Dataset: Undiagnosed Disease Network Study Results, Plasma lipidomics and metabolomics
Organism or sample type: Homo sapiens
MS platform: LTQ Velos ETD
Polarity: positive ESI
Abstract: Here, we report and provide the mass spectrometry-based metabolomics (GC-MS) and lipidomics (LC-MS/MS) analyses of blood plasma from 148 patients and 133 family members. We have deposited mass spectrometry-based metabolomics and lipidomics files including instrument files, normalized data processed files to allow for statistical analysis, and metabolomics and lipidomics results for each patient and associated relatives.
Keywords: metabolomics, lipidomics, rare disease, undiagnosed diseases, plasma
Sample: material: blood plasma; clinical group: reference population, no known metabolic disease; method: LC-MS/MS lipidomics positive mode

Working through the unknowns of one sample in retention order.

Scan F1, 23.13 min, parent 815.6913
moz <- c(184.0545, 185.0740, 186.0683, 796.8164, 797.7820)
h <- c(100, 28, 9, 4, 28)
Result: Tentative composition C47H94N2O6P+. The selected precursor is its M+2 isotope peak.

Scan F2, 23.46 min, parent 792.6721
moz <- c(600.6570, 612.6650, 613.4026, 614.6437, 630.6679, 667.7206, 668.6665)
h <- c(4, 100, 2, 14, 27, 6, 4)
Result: Ion formula C48H90NO7+; adduct and structure open. This scan alone may not settle the call.

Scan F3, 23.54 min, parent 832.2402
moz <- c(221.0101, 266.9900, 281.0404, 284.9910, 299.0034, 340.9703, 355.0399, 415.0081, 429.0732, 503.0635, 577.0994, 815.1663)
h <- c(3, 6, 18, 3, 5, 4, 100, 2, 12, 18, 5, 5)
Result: Likely siloxane background ion. This scan alone may not settle the call. Confidence 0.93.

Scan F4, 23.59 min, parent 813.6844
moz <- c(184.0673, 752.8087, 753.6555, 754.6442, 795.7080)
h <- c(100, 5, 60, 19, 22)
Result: Tentative composition C47H94N2O6P+. This scan alone may not settle the call.

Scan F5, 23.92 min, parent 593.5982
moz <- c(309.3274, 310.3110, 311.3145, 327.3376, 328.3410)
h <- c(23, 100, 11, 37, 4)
ann <- c("C20H41N2+", "C20H40NO+", NA, "C20H43N2O+", NA)
Result: [M+H]+ of C38H76N2O2; probably CCCCCCCCCCCCCCCCCC(=O)NCCNC(=O)CCCCCCCCCCCCCCCCC or a near isomer. Confidence 0.75.
Candidates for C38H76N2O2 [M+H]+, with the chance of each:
  CCCCCCCCCCCCCCCCCC(=O)NCCNC(=O)CCCCCCCCCCCCCCCCC, p=0.75
  something else, p=0.25

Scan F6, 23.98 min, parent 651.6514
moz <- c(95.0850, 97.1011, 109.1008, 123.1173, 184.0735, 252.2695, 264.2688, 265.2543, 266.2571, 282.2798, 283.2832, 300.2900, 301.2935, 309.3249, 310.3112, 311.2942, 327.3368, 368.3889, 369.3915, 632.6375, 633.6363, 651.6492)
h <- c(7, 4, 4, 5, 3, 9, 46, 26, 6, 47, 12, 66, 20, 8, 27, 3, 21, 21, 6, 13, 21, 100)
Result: Likely inorganic or metal-containing ion. This scan alone may not settle the call. Confidence 0.78.

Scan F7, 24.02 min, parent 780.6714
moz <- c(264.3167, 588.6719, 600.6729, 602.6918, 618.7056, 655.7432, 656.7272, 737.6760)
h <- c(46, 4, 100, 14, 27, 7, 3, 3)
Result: Ion formula C47H90NO7+; adduct and structure open. This scan alone may not settle the call.

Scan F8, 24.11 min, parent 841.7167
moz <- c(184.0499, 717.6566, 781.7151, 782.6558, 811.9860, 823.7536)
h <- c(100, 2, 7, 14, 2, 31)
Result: Probably SM 44:2;O2, C49H97N2O6P, as [M+H]+. This scan alone may not settle the call. Confidence 0.76.

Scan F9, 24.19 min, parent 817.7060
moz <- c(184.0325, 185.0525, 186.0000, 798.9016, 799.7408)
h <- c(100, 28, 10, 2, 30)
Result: Tentative composition C47H96N2O6P+. The selected precursor is its M+2 isotope peak.

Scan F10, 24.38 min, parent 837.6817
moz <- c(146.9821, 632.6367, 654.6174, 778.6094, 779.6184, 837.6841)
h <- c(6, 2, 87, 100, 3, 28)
ann <- c("C2H5NaO4P+", NA, NA, "C44H86NNaO6P+ (loss of C3H9N)", NA, "C47H95N2NaO6P+ precursor")
Result: Probably SM 42:1;O2, C47H95N2O6P, as [M+Na]+. Confidence 0.79.

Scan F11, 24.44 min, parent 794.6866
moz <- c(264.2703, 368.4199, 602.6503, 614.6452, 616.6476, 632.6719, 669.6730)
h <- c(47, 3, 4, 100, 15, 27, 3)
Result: Ion formula C48H92NO7+; adduct and structure open. This scan alone may not settle the call.

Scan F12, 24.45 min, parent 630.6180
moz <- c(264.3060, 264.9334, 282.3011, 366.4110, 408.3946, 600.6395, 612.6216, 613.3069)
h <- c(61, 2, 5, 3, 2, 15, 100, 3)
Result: Ion formula C42H80NO2+; adduct and structure open. This scan alone may not settle the call. Some main peaks are unassigned, so the spectrum may be mixed.

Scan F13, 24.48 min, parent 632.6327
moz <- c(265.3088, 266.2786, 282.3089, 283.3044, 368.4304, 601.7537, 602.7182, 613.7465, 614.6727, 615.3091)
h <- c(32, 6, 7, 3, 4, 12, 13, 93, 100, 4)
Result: Likely inorganic or metal-containing ion. Confidence 0.80.

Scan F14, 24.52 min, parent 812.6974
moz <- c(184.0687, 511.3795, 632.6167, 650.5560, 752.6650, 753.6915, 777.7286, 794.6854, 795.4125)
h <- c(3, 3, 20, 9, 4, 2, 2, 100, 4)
ann <- c(NA, NA, NA, "C36H76NO8+", NA, NA, NA, "C48H92NO7+ (loss of H2O)", NA)
Result: Ion C48H94NO8+, likely [M+H]+ of C48H93NO8; structure open. This scan alone may not settle the call. Confidence 0.93.

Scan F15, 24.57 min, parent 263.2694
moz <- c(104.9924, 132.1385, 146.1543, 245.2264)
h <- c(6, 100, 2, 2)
ann <- c(NA, "C7H18NO+", NA, NA)
Result: Tentative composition C14H35N2O2+. Confidence 0.74.

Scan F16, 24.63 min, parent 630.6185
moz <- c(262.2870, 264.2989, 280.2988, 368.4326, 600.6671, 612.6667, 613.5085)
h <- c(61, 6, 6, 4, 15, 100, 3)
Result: Ion formula C42H80NO2+; adduct and structure open. This scan alone may not settle the call. Some main peaks are unassigned, so the spectrum may be mixed.

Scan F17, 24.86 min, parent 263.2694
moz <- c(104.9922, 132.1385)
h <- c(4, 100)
ann <- c(NA, "C7H18NO+")
Result: Tentative composition C14H35N2O2+. Confidence 0.74.

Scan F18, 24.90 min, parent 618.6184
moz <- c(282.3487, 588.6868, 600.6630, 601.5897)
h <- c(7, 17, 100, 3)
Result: Likely inorganic or metal-containing ion. Confidence 0.80.

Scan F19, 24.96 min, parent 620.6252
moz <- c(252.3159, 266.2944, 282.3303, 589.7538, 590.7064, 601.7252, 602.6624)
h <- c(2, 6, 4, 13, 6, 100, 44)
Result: Ion formula C41H80NO2+; adduct and structure open. The selected precursor is its M+2 isotope peak.

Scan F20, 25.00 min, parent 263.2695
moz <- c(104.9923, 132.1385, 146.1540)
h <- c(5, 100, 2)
ann <- c(NA, "C7H18NO+", NA)
Result: Tentative composition C14H35N2O2+. Confidence 0.74.

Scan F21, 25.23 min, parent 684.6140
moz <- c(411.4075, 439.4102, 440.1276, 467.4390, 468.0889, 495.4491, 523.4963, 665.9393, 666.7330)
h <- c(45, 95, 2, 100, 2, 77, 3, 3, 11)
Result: Tentative composition C41H82NO6+. Some main peaks are unassigned, so the spectrum may be mixed.

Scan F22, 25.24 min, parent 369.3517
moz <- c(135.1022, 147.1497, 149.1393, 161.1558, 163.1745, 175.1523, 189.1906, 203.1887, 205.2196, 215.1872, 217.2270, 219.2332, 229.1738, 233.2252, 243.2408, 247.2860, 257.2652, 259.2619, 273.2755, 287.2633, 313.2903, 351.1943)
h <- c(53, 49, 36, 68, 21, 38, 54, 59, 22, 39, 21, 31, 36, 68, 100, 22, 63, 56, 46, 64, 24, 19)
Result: Tentative composition C27H45+. This scan alone may not settle the call. Some main peaks are unassigned, so the spectrum may be mixed.
